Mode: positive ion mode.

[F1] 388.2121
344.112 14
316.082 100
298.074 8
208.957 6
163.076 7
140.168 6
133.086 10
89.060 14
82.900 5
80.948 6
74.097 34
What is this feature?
Ion formula probably C22H30NO5+. This spectrum alone may not be enough to confirm it. Some main peaks are unassigned, so the spectrum may be mixed. Elutes at 2.5 min.

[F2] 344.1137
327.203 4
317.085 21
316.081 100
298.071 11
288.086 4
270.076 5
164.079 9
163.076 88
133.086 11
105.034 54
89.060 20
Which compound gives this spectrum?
C18H18NO6+; most likely C18H17NO6 as [M+H]+. No structure assigned. A better scan would help confirm this. Confidence 0.72. Elutes at 2.5 min.
Assigned peaks: 316.081 C16H14NO6+ (loss of C2H4); 298.071 C16H12NO5+ (loss of C2H6O); 270.076 C15H12NO4+ (loss of C3H6O2); 163.076 C10H11O2+; 105.034 C7H5O+; 89.060 C4H9O2+

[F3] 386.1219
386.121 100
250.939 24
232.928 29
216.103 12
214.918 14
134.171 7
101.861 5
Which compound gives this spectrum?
Ion formula probably C18H21NNaO7+. This ion alone may not settle the call. Elutes at 2.5 min.

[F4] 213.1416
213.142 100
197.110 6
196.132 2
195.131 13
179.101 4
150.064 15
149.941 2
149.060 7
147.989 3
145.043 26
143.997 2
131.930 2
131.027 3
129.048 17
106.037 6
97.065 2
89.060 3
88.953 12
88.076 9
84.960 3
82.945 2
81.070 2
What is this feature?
Neutral losses: H2O to 195.131. By mass alone: 81.070 C6H9+. Elutes at 2.5 min.

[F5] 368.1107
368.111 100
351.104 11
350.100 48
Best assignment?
Ion formula probably C18H19NNaO6+. A better scan would help confirm this. Confidence 0.70. Elutes at 2.5 min.
Assigned peaks: 368.111 C18H19NNaO6+ (precursor); 350.100 C18H17NNaO5+ (loss of H2O)

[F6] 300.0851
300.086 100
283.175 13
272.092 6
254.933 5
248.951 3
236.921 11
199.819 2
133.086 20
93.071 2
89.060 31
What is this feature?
By mass alone: 93.071 C7H9+, 89.060 C4H9O2+. Often a marker: 89.060 (polyethylene glycol unit); isomers are possible. Elutes at 2.5 min.

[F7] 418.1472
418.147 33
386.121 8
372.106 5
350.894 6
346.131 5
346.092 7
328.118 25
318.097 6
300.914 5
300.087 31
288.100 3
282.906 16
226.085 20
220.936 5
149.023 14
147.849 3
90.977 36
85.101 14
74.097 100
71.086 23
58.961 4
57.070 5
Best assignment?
By mass alone: 85.101 C6H13+, 74.097 C4H12N+, 71.086 C5H11+, 57.070 C4H9+. Elutes at 2.5 min.

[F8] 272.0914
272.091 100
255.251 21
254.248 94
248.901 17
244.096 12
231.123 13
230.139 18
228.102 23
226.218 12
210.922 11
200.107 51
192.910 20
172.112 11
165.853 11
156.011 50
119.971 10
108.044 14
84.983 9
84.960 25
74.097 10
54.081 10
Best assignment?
Ion formula probably C15H14NO4+. Possibly formed in the source. Some main peaks are unassigned, so the spectrum may be mixed. Elutes at 2.6 min.

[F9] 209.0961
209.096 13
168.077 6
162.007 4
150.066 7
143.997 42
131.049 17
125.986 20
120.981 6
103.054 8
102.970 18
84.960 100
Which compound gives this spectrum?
Reads as calcium adduct ion (CaC9H17N2O+). Confidence 0.62. Elutes at 2.6 min.

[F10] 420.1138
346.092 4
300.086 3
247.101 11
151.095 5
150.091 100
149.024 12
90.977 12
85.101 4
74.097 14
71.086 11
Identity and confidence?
By mass alone: 74.097 C4H12N+, 71.086 C5H11+. Elutes at 2.6 min.

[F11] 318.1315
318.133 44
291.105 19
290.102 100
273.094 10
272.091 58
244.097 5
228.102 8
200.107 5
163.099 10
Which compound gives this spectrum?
C17H20NO5+; most likely C17H19NO5 as [M+H]+. No structure assigned. Confidence 0.88. Elutes at 2.6 min.
Assigned peaks: 318.133 C17H20NO5+ (precursor); 290.102 C15H16NO5+ (loss of C2H4); 272.091 C15H14NO4+ (loss of C2H6O); 244.097 C14H14NO3+ (loss of C3H6O2); 228.102 C14H14NO2+ (loss of C3H6O3); 200.107 C13H14NO+

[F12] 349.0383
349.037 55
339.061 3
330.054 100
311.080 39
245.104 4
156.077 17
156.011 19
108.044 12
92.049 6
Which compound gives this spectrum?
Ion formula probably C12H14KN4O4S+. Some main peaks are unassigned, so the spectrum may be mixed. Elutes at 2.6 min.

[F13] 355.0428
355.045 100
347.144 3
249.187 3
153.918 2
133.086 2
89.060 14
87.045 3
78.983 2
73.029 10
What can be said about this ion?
By mass alone: 89.060 C4H9O2+, 87.045 C4H7O2+, 73.029 C3H5O2+. Often a marker: 89.060 (polyethylene glycol unit); isomers are possible. Elutes at 2.6 min.

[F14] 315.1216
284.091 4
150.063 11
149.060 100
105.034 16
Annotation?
[M+H]+ of C18H18O5, probably Diethylene glycol dibenzoate, O=C(OCCOCCOC(=O)c1ccccc1)c1ccccc1. Confidence 0.84. Elutes at 2.7 min.
Assigned peaks: 149.060 C9H9O2+ (piece *CCOC(=O)c1ccccc1); 105.034 C7H5O+ benzoyl
Chance of each structure for C18H18O5 [M+H]+: 0.84 Diethylene glycol dibenzoate, O=C(OCCOCCOC(=O)c1ccccc1)c1ccccc1; 0.16 not listed

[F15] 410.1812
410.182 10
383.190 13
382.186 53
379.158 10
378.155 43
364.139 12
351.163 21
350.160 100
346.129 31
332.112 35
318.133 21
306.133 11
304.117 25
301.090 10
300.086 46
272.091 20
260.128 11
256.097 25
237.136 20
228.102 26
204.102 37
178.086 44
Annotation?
C20H28NO8+; most likely C20H27NO8 as [M+H]+. No structure assigned. Confidence 0.85. Elutes at 2.7 min.
Assigned peaks: 410.182 C20H28NO8+ (precursor); 382.186 C19H28NO7+ (loss of CO); 378.155 C19H24NO7+ (loss of CH4O); 364.139 C18H22NO7+ (loss of C2H6O); 350.160 C18H24NO6+ (loss of C2H4O2); 346.129 C18H20NO6+ (loss of C2H8O2); 332.112 C17H18NO6+ (loss of C3H10O2); 318.133 C17H20NO5+ (loss of C3H8O3); 306.133 C16H20NO5+; 304.117 C16H18NO5+; 260.128 C15H18NO3+; 228.102 C14H14NO2+; 204.102 C12H14NO2+; 178.086 C10H12NO2+

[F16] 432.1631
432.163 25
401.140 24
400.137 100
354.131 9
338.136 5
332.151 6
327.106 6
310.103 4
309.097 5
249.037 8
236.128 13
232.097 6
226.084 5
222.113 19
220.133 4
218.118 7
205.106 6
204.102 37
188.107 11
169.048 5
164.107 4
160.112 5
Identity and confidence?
C20H27NNaO8+; most likely C20H27NO8 as [M+Na]+. No structure assigned. This ion alone may not settle the call. Confidence 0.79. Elutes at 2.7 min.
Assigned peaks: 432.163 C20H27NNaO8+ (precursor); 400.137 C19H23NNaO7+ (loss of CH4O); 338.136 C18H21NNaO4+ (loss of C2H6O4); 332.151 C18H22NO5+; 249.037 C10H10NaO6+; 236.128 C13H18NO3+; 232.097 C13H14NO3+; 226.084 C12H13NNaO2+; 222.113 C12H16NO3+; 220.133 C13H18NO2+; 218.118 C13H16NO2+; 204.102 C12H14NO2+; 188.107 C12H14NO+; 169.048 C6H10NaO4+; 164.107 C10H14NO+; 160.112 C11H14N+

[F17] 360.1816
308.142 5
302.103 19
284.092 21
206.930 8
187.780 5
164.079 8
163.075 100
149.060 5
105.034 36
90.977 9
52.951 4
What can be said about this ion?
[M+NH4]+ of C20H22O5; best candidate, uncertain: Di(propylene glycol) dibenzoate, CC(COCC(C)OC(=O)c1ccccc1)OC(=O)c1ccccc1. Likely class: Benzene and substituted derivatives. Confidence 0.60. Elutes at 2.7 min.
Assigned peaks: 302.103 C16H16NO5+ (loss of C4H10); 163.075 C10H11O2+; 149.060 C9H9O2+; 105.034 C7H5O+
Chance of each structure for C20H22O5 [M+NH4]+: 0.60 Di(propylene glycol) dibenzoate, CC(COCC(C)OC(=O)c1ccccc1)OC(=O)c1ccccc1; 0.14 2-(2-benzoyloxypropoxy)propyl benzoate, CC(COC(=O)c1ccccc1)OCC(C)OC(=O)c1ccccc1; 0.06 2-(1-benzoyloxypropan-2-yloxy)propyl benzoate, CC(COC(=O)c1ccccc1)OC(C)COC(=O)c1ccccc1; 0.04 3-(3-benzoyloxypropoxy)propyl benzoate, O=C(OCCCOCCCOC(=O)c1ccccc1)c1ccccc1; 0.16 not listed

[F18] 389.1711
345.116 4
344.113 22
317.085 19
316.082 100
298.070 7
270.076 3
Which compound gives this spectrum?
Ion formula probably C20H25N2O6+. Confidence 0.55. Elutes at 2.7 min.
Assigned peaks: 344.113 C18H18NO6+ (loss of C2H7N); 316.082 C16H14NO6+ (loss of C4H11N)

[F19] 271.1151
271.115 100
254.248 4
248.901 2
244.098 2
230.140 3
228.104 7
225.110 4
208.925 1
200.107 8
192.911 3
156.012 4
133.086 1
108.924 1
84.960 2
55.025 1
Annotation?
Ion formula C11H20NaO6+; adduct and structure open. This ion alone may not settle the call. Elutes at 2.7 min.

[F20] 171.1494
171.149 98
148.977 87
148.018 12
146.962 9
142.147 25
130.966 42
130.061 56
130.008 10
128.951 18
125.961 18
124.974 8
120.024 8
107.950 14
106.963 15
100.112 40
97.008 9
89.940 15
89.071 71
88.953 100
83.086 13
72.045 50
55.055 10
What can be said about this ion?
C9H19N2O+; most likely C9H18N2O as [M+H]+. No structure assigned. Some main peaks are unassigned, so the spectrum may be mixed. Elutes at 2.7 min.

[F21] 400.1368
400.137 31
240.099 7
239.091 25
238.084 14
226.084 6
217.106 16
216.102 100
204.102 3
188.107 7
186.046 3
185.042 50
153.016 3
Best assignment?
C19H23NNaO7+; most likely C19H23NO7 as [M+Na]+. No structure assigned. Confidence 0.85. Elutes at 2.7 min.
Assigned peaks: 400.137 C19H23NNaO7+ (precursor); 240.099 C13H15NNaO2+; 239.091 C12H15O5+; 238.084 C13H13NNaO2+; 226.084 C12H13NNaO2+; 216.102 C13H14NO2+; 188.107 C12H14NO+; 185.042 C6H10NaO5+

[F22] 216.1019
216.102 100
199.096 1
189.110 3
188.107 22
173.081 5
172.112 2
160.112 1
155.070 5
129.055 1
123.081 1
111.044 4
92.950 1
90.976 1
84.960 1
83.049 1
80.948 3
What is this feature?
Ion formula probably C13H14NO2+. Confidence 0.53. Elutes at 2.7 min.
Assigned peaks: 216.102 C13H14NO2+ (precursor); 188.107 C12H14NO+ (loss of CO); 172.112 C12H14N+ (loss of CO2); 160.112 C11H14N+ (loss of C2O2); 123.081 C8H11O+ (loss of C5H3NO); 111.044 C6H7O2+

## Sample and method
Species: Homo sapiens
MS platform: Q Exactive
Extract: ethanol-water (9:1)
Method: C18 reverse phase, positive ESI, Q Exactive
Run type: standard
Repository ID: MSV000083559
